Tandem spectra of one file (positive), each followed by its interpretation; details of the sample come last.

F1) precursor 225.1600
98.096/999 C6H12N+,
208.133/431 C12H18NO2+ (loss of NH3),
206.985/334,
196.133/282 C11H18NO2+ (loss of CH3N),
147.044/209,
105.033/185 C7H5O+,
207.149/124 C12H19N2O+ (loss of H2O),
194.938/101,
198.149/94 C11H20NO2+ (loss of HCN),
225.160/85 C12H21N2O2+ precursor,
120.024/75,
181.998/52,
211.009/47,
140.107/44 C8H14NO+ (loss of C4H7NO),
180.138/40,
98.984/39,
198.980/35,
208.975/34
Ion C12H21N2O2+, likely [M+H]+ of C12H20N2O2; structure open. Estimated probability 0.87. It comes off at 9.7 min.

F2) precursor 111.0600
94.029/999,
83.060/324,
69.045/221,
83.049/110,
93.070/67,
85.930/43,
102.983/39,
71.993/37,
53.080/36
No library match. No confident formula. It comes off at 9.6 min.

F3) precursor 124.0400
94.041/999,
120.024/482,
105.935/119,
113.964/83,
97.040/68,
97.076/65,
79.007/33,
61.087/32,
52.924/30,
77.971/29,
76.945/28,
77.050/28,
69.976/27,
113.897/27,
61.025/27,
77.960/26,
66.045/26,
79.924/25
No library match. No confident formula. It comes off at 10.8 min.

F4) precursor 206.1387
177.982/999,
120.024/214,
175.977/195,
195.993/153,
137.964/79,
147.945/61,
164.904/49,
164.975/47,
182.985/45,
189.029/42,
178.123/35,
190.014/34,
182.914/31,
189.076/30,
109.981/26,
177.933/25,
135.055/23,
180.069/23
Ion formula probably C9H20NO4+. Some main peaks are unassigned, so the spectrum may be mixed. It comes off at 11.2 min.

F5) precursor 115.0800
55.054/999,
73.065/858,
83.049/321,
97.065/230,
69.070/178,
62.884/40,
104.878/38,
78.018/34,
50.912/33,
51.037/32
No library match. No confident formula. It comes off at 11.3 min.

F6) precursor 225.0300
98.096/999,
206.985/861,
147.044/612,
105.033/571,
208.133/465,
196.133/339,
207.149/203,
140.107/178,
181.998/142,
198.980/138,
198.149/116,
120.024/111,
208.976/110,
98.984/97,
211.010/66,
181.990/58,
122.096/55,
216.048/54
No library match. No confident formula. It comes off at 9.8 min.

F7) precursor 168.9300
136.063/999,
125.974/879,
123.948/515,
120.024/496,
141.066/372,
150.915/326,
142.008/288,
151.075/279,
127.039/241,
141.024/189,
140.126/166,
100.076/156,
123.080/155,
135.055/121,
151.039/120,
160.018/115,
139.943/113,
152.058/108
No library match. No confident formula. It comes off at 10.0 min.

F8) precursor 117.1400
100.112/999 C6H14N+ (loss of NH3),
99.100/290,
98.096/260,
58.065/126 C3H8N+ (loss of C3H9N),
100.076/76,
72.081/26,
60.044/21
Ion C6H17N2+, likely [M+H]+ of C6H16N2; structure open. Class: Organonitrogen compounds. Estimated probability 0.87. It comes off at 12.0 min.

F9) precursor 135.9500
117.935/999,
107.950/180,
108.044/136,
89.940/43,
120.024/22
Reads as inorganic or metal-containing ion. Estimated probability 0.80. It comes off at 10.9 min.

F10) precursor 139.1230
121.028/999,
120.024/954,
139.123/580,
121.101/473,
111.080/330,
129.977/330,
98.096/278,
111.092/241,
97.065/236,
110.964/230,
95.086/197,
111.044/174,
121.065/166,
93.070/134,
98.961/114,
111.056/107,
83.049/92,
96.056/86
Ion formula probably C8H15N2+. Some main peaks are unassigned, so the spectrum may be mixed. It comes off at 9.3 min.

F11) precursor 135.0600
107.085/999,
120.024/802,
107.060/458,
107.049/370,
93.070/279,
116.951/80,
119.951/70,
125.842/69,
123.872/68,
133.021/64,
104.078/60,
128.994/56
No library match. No confident formula. It comes off at 9.4 min.

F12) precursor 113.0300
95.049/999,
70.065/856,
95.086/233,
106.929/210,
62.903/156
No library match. No confident formula. It comes off at 9.5 min.

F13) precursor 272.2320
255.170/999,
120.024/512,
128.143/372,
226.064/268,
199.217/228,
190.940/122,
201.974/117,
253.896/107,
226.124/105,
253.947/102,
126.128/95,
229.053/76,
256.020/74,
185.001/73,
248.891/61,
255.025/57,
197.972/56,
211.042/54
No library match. No confident formula. Fragments with one fitting formula: 128.143 C8H18N+, 126.128 C8H16N+. It comes off at 11.6 min.

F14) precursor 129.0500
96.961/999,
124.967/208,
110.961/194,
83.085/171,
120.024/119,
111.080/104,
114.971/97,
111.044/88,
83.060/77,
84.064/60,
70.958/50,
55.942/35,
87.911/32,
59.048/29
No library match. No confident formula. It comes off at 10.9 min.

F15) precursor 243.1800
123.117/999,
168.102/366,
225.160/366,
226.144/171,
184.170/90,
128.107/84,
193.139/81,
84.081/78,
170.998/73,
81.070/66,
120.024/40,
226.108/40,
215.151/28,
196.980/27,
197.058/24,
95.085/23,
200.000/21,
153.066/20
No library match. No confident formula. Fragments with one fitting formula: 84.081 C5H10N+. It comes off at 10.0 min.

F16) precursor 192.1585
174.149/999 C9H20NO2+ (loss of H2O),
192.159/420 C9H22NO3+ precursor,
156.138/164 C9H18NO+ (loss of 2 H2O),
116.107/30,
98.096/20
[M+H]+ of C9H21NO3; a weak lead is Triisopropanolamine, CC(O)CN(CC(C)O)CC(C)O or something close to it. Estimated probability 0.61. It comes off at 11.9 min.
Structure candidates for C9H21NO3 [M+H]+, most likely first: Triisopropanolamine, CC(O)CN(CC(C)O)CC(C)O (0.26); other (0.74)

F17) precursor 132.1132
115.087/999 C5H11N2O+ (loss of NH3),
120.024/504,
89.071/482 C3H9N2O+ (loss of C2H5N),
115.123/115,
114.103/102 C5H12N3+ (loss of H2O),
113.964/52,
114.091/49,
113.958/47,
72.044/43 C3H6NO+ (loss of C2H8N2),
98.060/38,
72.935/37,
74.975/31,
89.106/29,
119.976/26,
80.036/26,
80.026/21
Ion C5H14N3O+, likely [M+H]+ of C5H13N3O; structure open. Estimated probability 0.85. It comes off at 11.5 min.

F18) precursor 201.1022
201.102/999 C12H13N2O+ precursor,
108.044/547 C6H6NO+ (loss of C6H7N),
156.995/104,
184.076/52 C12H10NO+ (loss of NH3),
120.024/43,
191.924/16,
159.945/15,
135.055/14
Ion formula probably C12H13N2O+. This spectrum alone may not be enough to confirm it. Estimated probability 0.61. It comes off at 10.9 min.
Structure candidates for C12H12N2O [M+H]+, most likely first: 4,4`-Oxydianiline, Nc1ccc(Oc2ccc(N)cc2)cc1 (0.27); other (0.73)

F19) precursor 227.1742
209.165/999 C12H21N2O+ (loss of H2O),
227.176/203 C12H23N2O2+ precursor,
100.112/116 C6H14N+,
117.139/27
Ion C12H23N2O2+, likely [M+H]+ of C12H22N2O2; structure open. Estimated probability 0.80. It comes off at 11.8 min.
Structure candidates for C12H22N2O2 [M+H]+, most likely first: 1,8-diazacyclotetradecane-2,7-dione, O=C1CCCCC(=O)NCCCCCCN1 (0.23); other (0.77)

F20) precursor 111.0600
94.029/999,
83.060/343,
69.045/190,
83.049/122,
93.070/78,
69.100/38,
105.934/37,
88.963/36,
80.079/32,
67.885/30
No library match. No confident formula. It comes off at 10.1 min.

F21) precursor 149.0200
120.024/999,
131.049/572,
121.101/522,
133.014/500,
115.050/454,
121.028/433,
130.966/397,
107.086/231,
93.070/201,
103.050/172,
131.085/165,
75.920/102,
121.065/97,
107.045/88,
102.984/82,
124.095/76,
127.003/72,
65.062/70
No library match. No confident formula. It comes off at 11.0 min.

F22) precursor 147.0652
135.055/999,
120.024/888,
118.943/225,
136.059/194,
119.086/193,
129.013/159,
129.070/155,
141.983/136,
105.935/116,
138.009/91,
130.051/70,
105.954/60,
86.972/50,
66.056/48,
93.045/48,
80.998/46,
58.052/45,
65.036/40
Ion C6H11O4+, likely [M+H]+ of C6H10O4; structure open. Some main peaks are unassigned, so the spectrum may be mixed. It comes off at 10.9 min.

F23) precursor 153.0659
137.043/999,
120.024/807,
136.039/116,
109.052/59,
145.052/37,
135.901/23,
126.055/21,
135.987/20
Ion formula probably C7H9N2O2+. Some main peaks are unassigned, so the spectrum may be mixed. It comes off at 11.3 min.

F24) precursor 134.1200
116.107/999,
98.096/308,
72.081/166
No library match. No confident formula. It comes off at 11.8 min.

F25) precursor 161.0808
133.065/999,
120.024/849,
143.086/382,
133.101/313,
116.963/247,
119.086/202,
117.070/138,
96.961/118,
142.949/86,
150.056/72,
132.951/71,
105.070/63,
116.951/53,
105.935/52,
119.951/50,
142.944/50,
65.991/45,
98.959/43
Ion formula probably C7H13O4+. Some main peaks are unassigned, so the spectrum may be mixed. It comes off at 11.2 min.

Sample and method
Source given for the study: environmental samples
Mass spectrometer: LTQ Orbitrap Velos Pro
Sample metadata: health: hydraulic fracturing impacted; microcosm type: abiotic; time: day 7; material: stream water; setting: Laurel stream; treatment: DBNPA biocide
Data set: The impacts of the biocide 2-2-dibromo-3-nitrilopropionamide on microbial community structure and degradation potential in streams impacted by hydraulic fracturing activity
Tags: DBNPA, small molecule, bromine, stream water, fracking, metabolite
